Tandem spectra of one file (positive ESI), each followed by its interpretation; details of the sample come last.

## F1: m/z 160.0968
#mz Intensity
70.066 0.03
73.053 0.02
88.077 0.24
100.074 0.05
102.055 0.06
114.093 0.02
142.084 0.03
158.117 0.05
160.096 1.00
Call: Ion formula C7H14NO3+; adduct and structure open. A better scan would help confirm this. RT 0.3 min.
Fragment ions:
  m/z 88.077 C4H10NO+ (loss of C3H4O2)
  m/z 102.055 C4H8NO2+ (loss of C3H6O)
  m/z 160.096 C7H14NO3+ precursor

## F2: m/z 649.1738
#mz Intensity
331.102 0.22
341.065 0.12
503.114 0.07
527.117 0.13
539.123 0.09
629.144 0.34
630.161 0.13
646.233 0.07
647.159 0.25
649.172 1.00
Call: C28H34NaO16+; most likely C28H34O16 as [M+Na]+. No structure assigned. RT 3.6 min.

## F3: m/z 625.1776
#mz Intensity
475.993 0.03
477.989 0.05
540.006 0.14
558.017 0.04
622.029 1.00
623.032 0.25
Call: Ion formula C28H33O16+; adduct and structure open. Some main peaks are unassigned, so the spectrum may be mixed. RT 3.6 min.

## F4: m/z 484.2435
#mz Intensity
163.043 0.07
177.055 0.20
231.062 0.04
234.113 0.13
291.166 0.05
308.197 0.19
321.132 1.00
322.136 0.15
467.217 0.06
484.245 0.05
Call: Tentatively Caffeoyl,feruloyl-spermidine, COc1cc(C=CC(=O)NCCCCNCCCNC(=O)C=Cc2ccc(O)c(O)c2)ccc1O or a related isomer (C26H33N3O6, [M+H]+). A better scan would help confirm this. RT 3.8 min.
Possible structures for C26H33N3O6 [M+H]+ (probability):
  Caffeoyl,feruloyl-spermidine, COc1cc(C=CC(=O)NCCCCNCCCNC(=O)C=Cc2ccc(O)c(O)c2)ccc1O: 0.10
  none of these: 0.90
Fragment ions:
  m/z 177.055 C10H9O3+
  m/z 231.062 C8H11N2O6+
  m/z 234.113 C13H16NO3+
  m/z 308.197 C16H26N3O3+
  m/z 321.132 C15H19N3O5+•
  m/z 484.245 C26H34N3O6+ precursor

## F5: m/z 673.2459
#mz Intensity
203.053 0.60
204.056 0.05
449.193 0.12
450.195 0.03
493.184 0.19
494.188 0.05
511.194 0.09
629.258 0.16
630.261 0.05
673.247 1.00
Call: Tentatively CC1(C)OC2CC(=O)OCC23C1CC(=O)C1(C)C3CCC(C)(C(OC2OC(CO)C(O)C(O)C2O)c2ccoc2)C12OC2C(=O)O or a related isomer (C32H42O14, [M+Na]+). Class: Prenol lipids. RT 3.9 min.
Possible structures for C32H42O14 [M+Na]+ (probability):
  CC1(C)OC2CC(=O)OCC23C1CC(=O)C1(C)C3CCC(C)(C(OC2OC(CO)C(O)C(O)C2O)c2ccoc2)C12OC2C(=O)O: 0.56
  Ichangin 4-glucoside, CC(C)(O)C1CC(=O)C2(C)C(CCC3(C)C(c4ccoc4)OC(=O)C4OC432)C12COC(=O)CC2OC1OC(CO)C(O)C(O)C1O: 0.05
  none of these: 0.39
Fragment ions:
  m/z 203.053 C6H12NaO6+
  m/z 449.193 C25H30NaO6+
  m/z 493.184 C26H30NaO8+
  m/z 511.194 C26H32NaO9+
  m/z 629.258 C31H42NaO12+ (loss of CO2)
  m/z 673.247 C32H42NaO14+ precursor

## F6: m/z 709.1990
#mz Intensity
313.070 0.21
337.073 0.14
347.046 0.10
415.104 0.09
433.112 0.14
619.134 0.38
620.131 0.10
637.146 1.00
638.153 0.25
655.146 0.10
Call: Best ion formula, uncertain: C32H37O18+. RT 4.0 min.

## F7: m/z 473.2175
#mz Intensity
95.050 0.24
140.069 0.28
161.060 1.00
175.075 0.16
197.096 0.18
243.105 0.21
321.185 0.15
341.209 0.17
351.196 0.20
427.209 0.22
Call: C26H33O8+; most likely C26H32O8 as [M+H]+. No structure assigned. RT 4.2 min.
Possible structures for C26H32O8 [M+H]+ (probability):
  CC1(C)OC2CC(=O)OCC23C1CC(O)C1(C)C3CCC2(C)C(c3ccoc3)OC(=O)C3OC321: 0.40
  none of these: 0.60
Fragment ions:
  m/z 95.050 C6H7O+
  m/z 161.060 C10H9O2+
  m/z 175.075 C11H11O2+
  m/z 197.096 C14H13O+
  m/z 321.185 C22H25O2+
  m/z 351.196 C23H27O3+

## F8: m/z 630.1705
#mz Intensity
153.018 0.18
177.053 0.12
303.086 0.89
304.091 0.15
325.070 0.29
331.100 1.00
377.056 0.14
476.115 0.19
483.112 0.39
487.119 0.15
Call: No confident match or formula. RT 4.2 min.

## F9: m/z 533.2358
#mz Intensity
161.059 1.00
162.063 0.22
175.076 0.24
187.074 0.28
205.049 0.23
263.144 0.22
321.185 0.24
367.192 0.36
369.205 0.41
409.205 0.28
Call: Best ion formula, uncertain: C28H37O10+. A better scan would help confirm this. RT 4.4 min.

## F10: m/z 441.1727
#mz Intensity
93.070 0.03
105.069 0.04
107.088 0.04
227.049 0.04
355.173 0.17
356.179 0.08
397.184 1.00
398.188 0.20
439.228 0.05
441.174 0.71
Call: C19H30NaO10+; most likely C19H30O10 as [M+Na]+. No structure assigned. RT 4.5 min.
Fragment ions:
  m/z 355.173 C16H28NaO7+ (loss of C3H2O3)
  m/z 397.184 C18H30NaO8+ (loss of CO2)
  m/z 441.174 C19H30NaO10+ precursor

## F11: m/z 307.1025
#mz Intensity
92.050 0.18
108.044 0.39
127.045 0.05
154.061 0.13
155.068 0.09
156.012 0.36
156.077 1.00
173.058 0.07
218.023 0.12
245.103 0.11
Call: By mass alone: 156.077 C6H10N3O2+, 154.061 C6H8N3O2+, 92.050 C6H6N+. RT 4.5 min.

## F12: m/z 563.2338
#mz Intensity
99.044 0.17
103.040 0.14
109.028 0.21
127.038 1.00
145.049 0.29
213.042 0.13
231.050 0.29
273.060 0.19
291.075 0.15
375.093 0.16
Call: C25H39O14+; most likely C25H38O14 as [M+H]+. No structure assigned. RT 4.7 min.

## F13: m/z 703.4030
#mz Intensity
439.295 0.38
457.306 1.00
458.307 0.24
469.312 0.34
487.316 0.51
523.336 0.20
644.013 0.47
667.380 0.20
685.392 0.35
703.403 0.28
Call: Mass differences fit H2O to 685.392. RT 5.2 min.

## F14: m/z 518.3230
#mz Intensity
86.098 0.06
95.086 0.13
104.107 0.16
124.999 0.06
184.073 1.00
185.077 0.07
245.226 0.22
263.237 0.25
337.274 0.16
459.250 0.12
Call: Tentatively the lipid LPC 18:3 (C26H48NO7P, [M+H]+). RT 7.2 min.
Fragment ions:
  m/z 86.098 C5H12N+
  m/z 95.086 C7H11+
  m/z 104.107 C5H14NO+
  m/z 184.073 C5H15NO4P+
  m/z 245.226 C18H29+
  m/z 263.237 C18H31O+
  m/z 337.274 C21H37O3+
  m/z 459.250 C23H40O7P+ (loss of C3H9N)

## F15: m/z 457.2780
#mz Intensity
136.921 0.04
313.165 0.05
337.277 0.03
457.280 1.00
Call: Ion formula C22H42NaO8+; adduct and structure open. Another ion of the same compound would help confirm this. RT 7.3 min.

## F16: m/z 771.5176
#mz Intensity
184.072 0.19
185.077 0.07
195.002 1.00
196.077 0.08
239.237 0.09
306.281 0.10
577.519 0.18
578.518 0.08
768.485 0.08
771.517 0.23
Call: C40H77NaO10P+; most likely C40H77O10P as [M+Na]+. No structure assigned. Class: Glycerophospholipids. RT 8.7 min.
Fragment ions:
  m/z 195.002 C3H9NaO6P+
  m/z 239.237 C16H31O+
  m/z 771.517 C40H77NaO10P+ precursor

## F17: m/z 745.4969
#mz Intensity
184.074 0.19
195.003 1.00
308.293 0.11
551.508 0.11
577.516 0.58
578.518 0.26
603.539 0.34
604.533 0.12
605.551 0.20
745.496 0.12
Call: Best ion formula, uncertain: C38H75NaO10P+. RT 8.8 min.
Fragment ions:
  m/z 184.074 C9H12O4+•
  m/z 195.003 C3H9NaO6P+
  m/z 577.516 C35H70NaO4+
  m/z 605.551 C37H74NaO4+
  m/z 745.496 C38H75NaO10P+ precursor

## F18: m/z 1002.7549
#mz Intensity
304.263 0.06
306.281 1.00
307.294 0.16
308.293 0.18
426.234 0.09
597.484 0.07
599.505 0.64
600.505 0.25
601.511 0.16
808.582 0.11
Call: C59H105NO9P+; most likely C59H104NO9P as [M+H]+. No structure assigned. Class: Glycerophospholipids. RT 9.0 min.
Possible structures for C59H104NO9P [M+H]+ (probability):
  CCCCCC=CCC=CCCCCCCCC(=O)NCCOP(=O)(O)OCC(COC(=O)CCCCCCCC=CCC=CCCCCC)OC(=O)CCCCCCCC=CCC=CCCCCC: 0.30
  CCCC=CCC=CCCCCCCCC(=O)OCC(COP(=O)(O)OCCNC(=O)CCCCCCCC=CCC=CCCCCC)OC(=O)CCCCCCCCCC=CCC=CCCCCC: 0.06
  none of these: 0.64
Fragment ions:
  m/z 304.263 C20H34NO+
  m/z 306.281 C20H36NO+
  m/z 599.505 C39H67O4+

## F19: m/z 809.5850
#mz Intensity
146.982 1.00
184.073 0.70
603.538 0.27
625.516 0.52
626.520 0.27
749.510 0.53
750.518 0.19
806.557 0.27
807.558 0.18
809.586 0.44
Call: Best ion formula, uncertain: C45H82N2O8P+. Another ion of the same compound would help confirm this. RT 9.8 min.

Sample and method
Source given for the study: food metagenome
Acquired on: maXis
Preparation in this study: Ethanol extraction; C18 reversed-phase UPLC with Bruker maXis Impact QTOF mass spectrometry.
Material: food
Extract: ethanol
Method: C18 RP-UPLC, Bruker maXis Impact QTOF
Title: ONR - Human Diet - QTOF
